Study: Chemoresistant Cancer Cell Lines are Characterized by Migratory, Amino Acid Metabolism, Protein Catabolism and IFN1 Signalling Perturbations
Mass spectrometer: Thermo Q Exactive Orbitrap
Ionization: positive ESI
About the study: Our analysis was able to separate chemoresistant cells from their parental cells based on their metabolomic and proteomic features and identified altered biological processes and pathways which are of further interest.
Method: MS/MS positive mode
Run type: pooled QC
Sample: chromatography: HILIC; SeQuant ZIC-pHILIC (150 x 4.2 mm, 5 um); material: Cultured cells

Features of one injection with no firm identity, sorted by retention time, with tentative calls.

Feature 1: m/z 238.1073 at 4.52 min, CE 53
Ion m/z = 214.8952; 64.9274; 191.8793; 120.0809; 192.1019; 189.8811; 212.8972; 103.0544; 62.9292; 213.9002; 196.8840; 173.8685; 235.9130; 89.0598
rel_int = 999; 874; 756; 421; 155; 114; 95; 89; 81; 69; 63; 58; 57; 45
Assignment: Ion formula probably C12H16NO4+. Some main peaks are unassigned, so the spectrum may be mixed. The spectrum may be mixed.

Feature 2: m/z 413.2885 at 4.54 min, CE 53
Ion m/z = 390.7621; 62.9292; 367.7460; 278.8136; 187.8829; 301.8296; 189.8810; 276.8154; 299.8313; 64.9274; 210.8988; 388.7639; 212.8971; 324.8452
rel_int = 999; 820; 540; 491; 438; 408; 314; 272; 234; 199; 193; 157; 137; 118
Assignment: No formula scored well. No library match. The spectrum may be mixed.

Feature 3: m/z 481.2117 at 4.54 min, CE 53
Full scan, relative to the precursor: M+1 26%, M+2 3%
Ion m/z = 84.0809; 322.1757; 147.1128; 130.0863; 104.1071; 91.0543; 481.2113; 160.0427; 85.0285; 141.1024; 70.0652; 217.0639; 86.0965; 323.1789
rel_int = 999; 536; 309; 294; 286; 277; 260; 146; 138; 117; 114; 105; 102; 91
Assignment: [M+H]+ of C22H32N4O6S; a weak lead is penicilloyl polylysine, CC1(C)SC(C(NC(=O)Cc2ccccc2)C(=O)NCCCCC(N)C(=O)O)NC1C(=O)O or something close to it. Class: Carboxylic acids and derivatives. (p = 0.51).
Annotated peaks: m/z 70.0652 C4H8N+ | m/z 84.0809 C5H10N+ | m/z 85.0285 C4H5O2+ | m/z 86.0965 C5H12N+ | m/z 91.0543 C7H7+ | m/z 104.1071 C5H14NO+ | m/z 130.0863 C6H12NO2+ | m/z 141.1024 C7H13N2O+ | m/z 147.1128 C6H15N2O2+ | m/z 160.0427 C6H10NO2S+ | m/z 217.0639 C8H13N2O3S+ | m/z 322.1757 C16H24N3O4+ | m/z 481.2113 precursor
Ranked candidates for C22H32N4O6S [M+H]+: penicilloyl polylysine, CC1(C)SC(C(NC(=O)Cc2ccccc2)C(=O)NCCCCC(N)C(=O)O)NC1C(=O)O: 0.31 | other: 0.69

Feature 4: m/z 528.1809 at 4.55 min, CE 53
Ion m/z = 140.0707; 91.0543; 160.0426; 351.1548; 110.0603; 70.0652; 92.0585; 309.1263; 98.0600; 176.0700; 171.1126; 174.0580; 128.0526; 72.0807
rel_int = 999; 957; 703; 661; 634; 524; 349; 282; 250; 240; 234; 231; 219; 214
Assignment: Fragments with one fitting formula: 171.1126 C8H15N2O2+, 140.0707 C7H10NO2+, 110.0603 C6H8NO+, 98.0600 C5H8NO+, 91.0543 C7H7+, 72.0807 C4H10N+, 70.0652 C4H8N+. Possible markers: 91.0543 (benzyl or tropylium), 70.0652 (proline immonium). No formula scored well. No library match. The spectrum may be mixed.

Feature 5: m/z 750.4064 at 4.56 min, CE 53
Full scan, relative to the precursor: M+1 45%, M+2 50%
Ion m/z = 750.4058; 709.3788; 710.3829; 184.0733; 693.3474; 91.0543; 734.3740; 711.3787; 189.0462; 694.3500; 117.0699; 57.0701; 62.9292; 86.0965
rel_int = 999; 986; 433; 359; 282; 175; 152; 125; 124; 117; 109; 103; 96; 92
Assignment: Fragments with one fitting formula: 117.0699 C9H9+, 91.0543 C7H7+, 86.0965 C5H12N+, 57.0701 C4H9+. Possible markers: 91.0543 (benzyl or tropylium). No formula scored well. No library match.

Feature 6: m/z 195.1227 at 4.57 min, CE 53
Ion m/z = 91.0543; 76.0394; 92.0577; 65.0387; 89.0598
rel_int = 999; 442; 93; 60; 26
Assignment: Ion formula probably C8H19O5+. (p = 0.82) The spectrum may be mixed.
Annotated peaks: m/z 65.0387 C5H5+ | m/z 91.0543 C7H7+

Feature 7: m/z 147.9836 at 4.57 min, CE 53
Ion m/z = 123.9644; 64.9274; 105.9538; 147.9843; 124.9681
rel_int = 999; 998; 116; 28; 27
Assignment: Reads as inorganic or metal-containing ion. (p = 0.80)

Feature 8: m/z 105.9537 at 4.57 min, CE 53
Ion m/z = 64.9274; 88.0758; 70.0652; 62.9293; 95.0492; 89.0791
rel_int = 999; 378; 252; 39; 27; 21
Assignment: No formula scored well. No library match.

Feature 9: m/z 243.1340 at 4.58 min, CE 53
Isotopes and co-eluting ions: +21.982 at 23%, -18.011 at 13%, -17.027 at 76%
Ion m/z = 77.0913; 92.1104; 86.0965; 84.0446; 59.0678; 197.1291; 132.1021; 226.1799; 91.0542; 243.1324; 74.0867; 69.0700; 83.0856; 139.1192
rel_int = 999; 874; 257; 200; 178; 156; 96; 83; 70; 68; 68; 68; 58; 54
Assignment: Ion formula probably C11H19N2O4+. Some main peaks are unassigned, so the spectrum may be mixed.

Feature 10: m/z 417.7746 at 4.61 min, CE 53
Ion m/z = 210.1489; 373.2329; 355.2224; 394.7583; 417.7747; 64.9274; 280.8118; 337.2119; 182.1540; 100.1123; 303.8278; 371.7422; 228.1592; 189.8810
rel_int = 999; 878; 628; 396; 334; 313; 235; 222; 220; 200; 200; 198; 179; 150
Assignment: Fragments with one fitting formula: 100.1123 C6H14N+. No formula scored well. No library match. The spectrum may be mixed.

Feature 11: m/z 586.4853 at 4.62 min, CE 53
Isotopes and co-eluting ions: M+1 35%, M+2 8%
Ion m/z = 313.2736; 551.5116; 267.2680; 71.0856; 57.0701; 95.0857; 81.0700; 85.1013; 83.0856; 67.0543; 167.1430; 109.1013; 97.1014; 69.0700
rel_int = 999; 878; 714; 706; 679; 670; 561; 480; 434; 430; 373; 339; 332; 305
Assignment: Fragments with one fitting formula: 167.1430 C11H19O+, 109.1013 C8H13+, 97.1014 C7H13+, 95.0857 C7H11+, 85.1013 C6H13+, 83.0856 C6H11+, 81.0700 C6H9+, 71.0856 C5H11+, 69.0700 C5H9+, 67.0543 C5H7+, 57.0701 C4H9+. No formula scored well. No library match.

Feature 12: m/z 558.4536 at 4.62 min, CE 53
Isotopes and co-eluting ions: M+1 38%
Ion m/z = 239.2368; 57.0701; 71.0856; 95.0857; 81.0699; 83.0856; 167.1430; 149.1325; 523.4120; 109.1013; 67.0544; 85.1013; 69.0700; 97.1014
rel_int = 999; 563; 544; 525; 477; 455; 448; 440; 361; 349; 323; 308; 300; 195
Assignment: Fragments with one fitting formula: 167.1430 C11H19O+, 149.1325 C11H17+, 109.1013 C8H13+, 97.1014 C7H13+, 95.0857 C7H11+, 85.1013 C6H13+, 83.0856 C6H11+, 81.0699 C6H9+, 71.0856 C5H11+, 69.0700 C5H9+, 67.0544 C5H7+, 57.0701 C4H9+. No formula scored well. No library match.

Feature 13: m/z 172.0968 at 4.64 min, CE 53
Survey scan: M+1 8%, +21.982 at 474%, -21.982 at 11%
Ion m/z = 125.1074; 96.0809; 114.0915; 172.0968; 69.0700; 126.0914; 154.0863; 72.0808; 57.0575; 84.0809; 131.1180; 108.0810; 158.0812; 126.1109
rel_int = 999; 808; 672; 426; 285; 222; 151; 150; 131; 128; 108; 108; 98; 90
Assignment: Composition C8H14NO3+; not identified further. (p = 0.99).
Annotated peaks: m/z 69.0700 C5H9+ | m/z 72.0808 C4H10N+ | m/z 84.0809 C5H10N+ (C3H4O3 lost) | m/z 96.0809 C6H10N+ (C2H4O3 lost) | m/z 108.0810 C7H10N+ (CH2O2 + H2O lost) | m/z 114.0915 C6H12NO+ (C2H2O2 lost) | m/z 126.0914 C7H12NO+ (CH2O2 lost) | m/z 154.0863 C8H12NO2+ (H2O lost) | m/z 158.0812 C7H12NO3+ (CH2 lost) | m/z 172.0968 precursor

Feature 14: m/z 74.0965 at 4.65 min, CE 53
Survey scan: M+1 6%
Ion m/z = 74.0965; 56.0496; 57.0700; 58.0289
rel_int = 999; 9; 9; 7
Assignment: Composition C4H12N+; not identified further.

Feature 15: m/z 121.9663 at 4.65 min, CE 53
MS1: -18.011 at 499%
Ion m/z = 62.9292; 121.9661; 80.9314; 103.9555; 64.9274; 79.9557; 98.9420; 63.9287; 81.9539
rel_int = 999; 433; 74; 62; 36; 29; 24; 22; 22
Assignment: Reads as inorganic or metal-containing ion. (p = 0.80)

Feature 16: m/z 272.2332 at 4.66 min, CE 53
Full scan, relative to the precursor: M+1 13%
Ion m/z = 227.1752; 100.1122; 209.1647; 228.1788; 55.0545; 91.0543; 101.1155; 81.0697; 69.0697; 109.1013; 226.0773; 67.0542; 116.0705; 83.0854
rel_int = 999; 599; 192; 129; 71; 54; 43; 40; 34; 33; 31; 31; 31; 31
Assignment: Ion formula probably C14H30N3O2+. This spectrum alone may not be enough to confirm it. (p = 0.65).
Annotated peaks: m/z 55.0545 C4H7+ | m/z 81.0697 C6H9+ | m/z 91.0543 C7H7+ | m/z 100.1122 C6H14N+ | m/z 209.1647 C12H21N2O+ (C2H9NO lost) | m/z 227.1752 C12H23N2O2+ (C2H7N lost)
Ranked candidates for C14H29N3O2 [M+H]+: CCCCC(=O)NCCCCNCCCNC(C)=O (in silico): 0.10 | CCCCC(=O)NCCCNCCCCNC(C)=O (in silico): 0.03 | other: 0.87

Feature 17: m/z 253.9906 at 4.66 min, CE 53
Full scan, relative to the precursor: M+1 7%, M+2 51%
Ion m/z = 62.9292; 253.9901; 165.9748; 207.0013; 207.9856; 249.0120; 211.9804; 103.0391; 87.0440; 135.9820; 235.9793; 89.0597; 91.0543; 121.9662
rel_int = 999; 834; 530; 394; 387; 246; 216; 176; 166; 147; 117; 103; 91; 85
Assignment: Precursor loses H2O to 235.9793, C2H2O to 211.9804, CH2O2 to 207.9856. No formula scored well. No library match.

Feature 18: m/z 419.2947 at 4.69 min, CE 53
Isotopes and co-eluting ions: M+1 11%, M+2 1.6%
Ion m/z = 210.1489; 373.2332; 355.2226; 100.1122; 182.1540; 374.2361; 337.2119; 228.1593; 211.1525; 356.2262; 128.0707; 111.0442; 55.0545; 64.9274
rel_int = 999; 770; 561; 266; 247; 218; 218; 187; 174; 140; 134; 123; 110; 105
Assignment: Possibly a dimer of the ion at 210.1489. Fragments with one fitting formula: 128.0707 C6H10NO2+, 111.0442 C6H7O2+, 100.1122 C6H14N+, 55.0545 C4H7+. No formula scored well. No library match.

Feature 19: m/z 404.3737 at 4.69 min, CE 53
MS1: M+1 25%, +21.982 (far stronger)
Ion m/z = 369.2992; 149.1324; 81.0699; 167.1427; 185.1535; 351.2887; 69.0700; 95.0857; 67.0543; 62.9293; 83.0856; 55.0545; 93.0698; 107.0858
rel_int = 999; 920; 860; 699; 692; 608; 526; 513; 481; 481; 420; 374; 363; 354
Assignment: Fragments with one fitting formula: 167.1427 C11H19O+, 149.1324 C11H17+, 107.0858 C8H11+, 95.0857 C7H11+, 93.0698 C7H9+, 83.0856 C6H11+, 81.0699 C6H9+, 69.0700 C5H9+, 67.0543 C5H7+, 55.0545 C4H7+. No formula scored well. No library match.

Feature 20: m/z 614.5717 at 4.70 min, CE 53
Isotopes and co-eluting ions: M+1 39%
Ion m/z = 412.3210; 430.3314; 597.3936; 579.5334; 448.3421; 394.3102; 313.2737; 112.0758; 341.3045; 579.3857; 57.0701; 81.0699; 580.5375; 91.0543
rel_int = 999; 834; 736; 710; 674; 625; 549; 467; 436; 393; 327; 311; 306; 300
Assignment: Ion formula probably C37H76NO5+.

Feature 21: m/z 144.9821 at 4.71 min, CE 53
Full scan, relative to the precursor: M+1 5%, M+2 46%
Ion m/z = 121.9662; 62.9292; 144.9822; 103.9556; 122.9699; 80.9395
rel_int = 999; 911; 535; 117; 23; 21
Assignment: Reads as inorganic or metal-containing ion. (p = 0.80)

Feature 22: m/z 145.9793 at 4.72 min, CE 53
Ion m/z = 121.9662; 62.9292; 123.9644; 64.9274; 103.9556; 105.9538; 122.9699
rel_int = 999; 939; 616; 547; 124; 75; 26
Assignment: Reads as inorganic or metal-containing ion. (p = 0.80) The spectrum may be mixed.

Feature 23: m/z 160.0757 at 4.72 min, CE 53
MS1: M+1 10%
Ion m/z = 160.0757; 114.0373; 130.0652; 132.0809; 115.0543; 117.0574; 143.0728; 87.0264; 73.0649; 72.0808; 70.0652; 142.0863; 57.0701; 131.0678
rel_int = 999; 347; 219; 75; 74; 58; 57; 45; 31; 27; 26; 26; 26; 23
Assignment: Ion formula probably C10H10NO+. (p = 0.89).
Annotated peaks: m/z 115.0543 C9H7+ (CH3NO lost) | m/z 117.0574 C8H7N+• | m/z 130.0652 C9H8N+ (CH2O lost) | m/z 132.0809 C9H10N+ (CO lost) | m/z 143.0728 C10H9N+• | m/z 160.0757 precursor
Ranked candidates for C10H9NO [M+H]+: quinolin-4-ylmethanol, OCc1ccnc2ccccc12: 0.27 | other: 0.73

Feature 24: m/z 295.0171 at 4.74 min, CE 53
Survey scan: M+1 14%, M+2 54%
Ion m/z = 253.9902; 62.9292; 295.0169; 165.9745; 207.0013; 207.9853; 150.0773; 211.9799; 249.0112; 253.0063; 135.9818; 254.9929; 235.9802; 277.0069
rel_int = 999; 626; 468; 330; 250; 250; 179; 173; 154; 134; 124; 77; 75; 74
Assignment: Precursor loses C2H2O to 253.0063, CH2O2 to 249.0112, C5H7NO3 to 165.9745. No formula scored well. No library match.

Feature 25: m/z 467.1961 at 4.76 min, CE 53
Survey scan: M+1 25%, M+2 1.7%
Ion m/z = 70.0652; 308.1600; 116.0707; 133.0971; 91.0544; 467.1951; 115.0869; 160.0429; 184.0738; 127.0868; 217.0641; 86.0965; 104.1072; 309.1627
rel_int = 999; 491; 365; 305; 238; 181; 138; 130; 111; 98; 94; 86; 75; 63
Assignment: Fragments with one fitting formula: 133.0971 C5H13N2O2+, 127.0868 C6H11N2O+, 116.0707 C5H10NO2+, 115.0869 C5H11N2O+, 104.1072 C5H14NO+, 91.0544 C7H7+, 86.0965 C5H12N+, 70.0652 C4H8N+. Possible markers: 91.0544 (benzyl or tropylium), 70.0652 (proline immonium). Formula candidates: C21H31N4O6S+ (94% of fragment height). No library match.

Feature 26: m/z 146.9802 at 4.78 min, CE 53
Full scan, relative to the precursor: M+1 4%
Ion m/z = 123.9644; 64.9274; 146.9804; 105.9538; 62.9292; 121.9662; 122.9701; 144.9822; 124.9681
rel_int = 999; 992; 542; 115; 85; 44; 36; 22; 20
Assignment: Reads as inorganic or metal-containing ion. (p = 0.80)

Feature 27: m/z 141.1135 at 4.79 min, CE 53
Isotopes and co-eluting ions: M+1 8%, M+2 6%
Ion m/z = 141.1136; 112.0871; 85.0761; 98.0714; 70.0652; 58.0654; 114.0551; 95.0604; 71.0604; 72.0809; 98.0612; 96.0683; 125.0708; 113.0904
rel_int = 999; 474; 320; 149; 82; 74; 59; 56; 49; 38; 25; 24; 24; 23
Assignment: Likely Methenamine, C1N2CN3CN1CN(C2)C3 or a close isomer (C6H12N4, [M+H]+). Class: Diazinanes. (p = 0.86).
Annotated peaks: m/z 58.0654 C3H8N+ (C3H5N3 lost) | m/z 70.0652 C4H8N+ (C2H5N3 lost) | m/z 71.0604 C3H7N2+ (C3H6N2 lost) | m/z 72.0809 C4H10N+ (C2H3N3 lost) | m/z 85.0761 C4H9N2+ (C2H4N2 lost) | m/z 95.0604 C5H7N2+ (CH6N2 lost) | m/z 98.0714 C4H8N3+ (C2H5N lost) | m/z 112.0871 C5H10N3+ (CH3N lost) | m/z 141.1136 precursor
Ranked candidates for C6H12N4 [M+H]+: Methenamine, C1N2CN3CN1CN(C2)C3: 0.43 | other: 0.57

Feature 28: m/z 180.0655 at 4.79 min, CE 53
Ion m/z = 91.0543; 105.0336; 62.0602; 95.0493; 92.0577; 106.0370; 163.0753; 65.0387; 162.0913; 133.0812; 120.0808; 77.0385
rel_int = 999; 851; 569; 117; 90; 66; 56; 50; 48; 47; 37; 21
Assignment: Ion formula probably C9H10NO3+. This spectrum alone may not be enough to confirm it. (p = 0.84) The spectrum may be mixed.
Annotated peaks: m/z 65.0387 C5H5+ | m/z 91.0543 C7H7+ (C2H3NO3 lost) | m/z 95.0493 C6H7O+ (C3H3NO2 lost) | m/z 105.0336 C7H5O+ (C2H5NO2 lost)

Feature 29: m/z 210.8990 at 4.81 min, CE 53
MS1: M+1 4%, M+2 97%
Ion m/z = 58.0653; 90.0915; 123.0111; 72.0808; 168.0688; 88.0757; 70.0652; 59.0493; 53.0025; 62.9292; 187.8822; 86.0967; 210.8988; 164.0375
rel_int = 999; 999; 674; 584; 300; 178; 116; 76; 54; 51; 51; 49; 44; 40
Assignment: No formula scored well. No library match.
